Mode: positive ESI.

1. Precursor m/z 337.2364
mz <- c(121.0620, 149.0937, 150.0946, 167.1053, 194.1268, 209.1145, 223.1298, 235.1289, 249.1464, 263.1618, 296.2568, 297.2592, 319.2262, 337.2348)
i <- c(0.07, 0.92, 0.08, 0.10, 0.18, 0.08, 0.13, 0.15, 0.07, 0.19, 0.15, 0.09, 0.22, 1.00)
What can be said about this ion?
Tentatively the lipid FA 18:1;O2 (C18H34O4, [M+Na]+). Confidence 0.52. Observed at 6.2 min.
Peak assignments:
121.0620 C6H10NaO+
149.0937 C8H14NaO+
209.1145 C10H18NaO3+
223.1298 C11H20NaO3+
235.1289 C12H20NaO3+
249.1464 C13H22NaO3+
263.1618 C14H24NaO3+
319.2262 C18H32NaO3+
337.2348 C18H34NaO4+ precursor

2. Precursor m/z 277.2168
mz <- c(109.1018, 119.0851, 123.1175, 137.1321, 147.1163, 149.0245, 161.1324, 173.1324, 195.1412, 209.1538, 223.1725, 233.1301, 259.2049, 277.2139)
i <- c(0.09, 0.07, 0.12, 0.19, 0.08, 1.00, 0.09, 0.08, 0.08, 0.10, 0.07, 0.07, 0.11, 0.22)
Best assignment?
Ion formula probably C18H29O2+. Some main peaks are unassigned, so the spectrum may be mixed. Observed at 6.1 min.

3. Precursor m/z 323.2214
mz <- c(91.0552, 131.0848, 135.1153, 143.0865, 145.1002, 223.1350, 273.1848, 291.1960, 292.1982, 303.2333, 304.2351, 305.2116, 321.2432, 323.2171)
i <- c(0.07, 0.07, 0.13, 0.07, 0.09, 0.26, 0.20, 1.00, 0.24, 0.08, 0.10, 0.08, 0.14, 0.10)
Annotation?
Ion formula probably C19H31O4+. Confidence 0.80. Observed at 6.1 min.
Structure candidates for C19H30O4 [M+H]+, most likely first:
14% COC1OC2CC(=O)CCC2(C)C2CCC3(C)C(O)CCC3C12
8% CCCCCC(=O)C=CC1CCC(=O)C1CCCCC(=O)OC
78% other
Peak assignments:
91.0552 C7H7+
131.0848 C10H11+
143.0865 C11H11+
145.1002 C11H13+
273.1848 C18H25O2+
291.1960 C18H27O3+
305.2116 C19H29O3+

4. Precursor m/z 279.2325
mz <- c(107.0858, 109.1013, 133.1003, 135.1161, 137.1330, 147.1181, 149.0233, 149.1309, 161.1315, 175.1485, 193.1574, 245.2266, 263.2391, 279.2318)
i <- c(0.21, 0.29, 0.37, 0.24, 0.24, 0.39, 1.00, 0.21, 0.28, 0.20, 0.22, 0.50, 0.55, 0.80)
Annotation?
Ion formula probably C18H31O2+. Confidence 0.86. Observed at 6.2 min.
Peak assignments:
107.0858 C8H11+
109.1013 C8H13+
133.1003 C10H13+
135.1161 C10H15+
137.1330 C10H17+
161.1315 C12H17+
175.1485 C13H19+
193.1574 C13H21O+
279.2318 C18H31O2+ precursor

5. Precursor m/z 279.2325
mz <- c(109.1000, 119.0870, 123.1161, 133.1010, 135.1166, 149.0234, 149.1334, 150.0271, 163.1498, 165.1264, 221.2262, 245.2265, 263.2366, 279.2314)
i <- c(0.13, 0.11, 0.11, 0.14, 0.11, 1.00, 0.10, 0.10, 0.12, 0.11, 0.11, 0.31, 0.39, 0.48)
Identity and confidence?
Ion formula probably C18H31O2+. Observed at 6.2 min.

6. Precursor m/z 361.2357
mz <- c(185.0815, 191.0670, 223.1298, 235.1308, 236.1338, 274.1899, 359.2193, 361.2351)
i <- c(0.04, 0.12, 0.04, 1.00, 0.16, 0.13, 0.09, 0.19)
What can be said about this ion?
Ion C20H34NaO4+, likely [M+Na]+ of C20H34O4; structure open. A better scan would help confirm this. Confidence 0.70. Observed at 6.2 min.
Peak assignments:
185.0815 C9H13O4+
191.0670 C9H12NaO3+
223.1298 C11H20NaO3+
235.1308 C12H20NaO3+
361.2351 C20H34NaO4+ precursor

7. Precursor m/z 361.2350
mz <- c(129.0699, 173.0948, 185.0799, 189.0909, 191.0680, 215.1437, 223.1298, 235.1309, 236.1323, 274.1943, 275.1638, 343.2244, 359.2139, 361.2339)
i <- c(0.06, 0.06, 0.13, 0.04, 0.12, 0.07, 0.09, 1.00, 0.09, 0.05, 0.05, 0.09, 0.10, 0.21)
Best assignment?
Ion C20H34NaO4+, likely [M+Na]+ of C20H34O4; structure open. A better scan would help confirm this. Confidence 0.70. Observed at 6.2 min.
Peak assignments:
129.0699 C10H9+
173.0948 C10H14NaO+
185.0799 C9H13O4+
189.0909 C12H13O2+
191.0680 C9H12NaO3+
223.1298 C11H20NaO3+
235.1309 C12H20NaO3+
343.2244 C20H32NaO3+
361.2339 C20H34NaO4+ precursor

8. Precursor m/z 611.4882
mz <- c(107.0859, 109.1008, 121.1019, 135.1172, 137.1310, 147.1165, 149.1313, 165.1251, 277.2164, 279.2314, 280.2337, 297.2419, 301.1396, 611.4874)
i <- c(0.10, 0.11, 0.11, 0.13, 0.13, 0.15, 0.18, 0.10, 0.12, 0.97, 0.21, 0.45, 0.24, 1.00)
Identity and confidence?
Ion formula probably C36H67O7+. Confidence 0.63. Observed at 6.2 min.
Peak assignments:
107.0859 C8H11+
109.1008 C8H13+
121.1019 C9H13+
135.1172 C10H15+
147.1165 C11H15+
149.1313 C11H17+
277.2164 C18H29O2+
279.2314 C18H31O2+
297.2419 C18H33O3+
611.4874 C36H67O7+ precursor

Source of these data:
Organism: Cyanobacteria
MS platform: maXis
Study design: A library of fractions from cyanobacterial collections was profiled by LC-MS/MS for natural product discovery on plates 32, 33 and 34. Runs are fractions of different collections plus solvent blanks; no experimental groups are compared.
Dataset: Cyanobacteria Plate 32 33 34
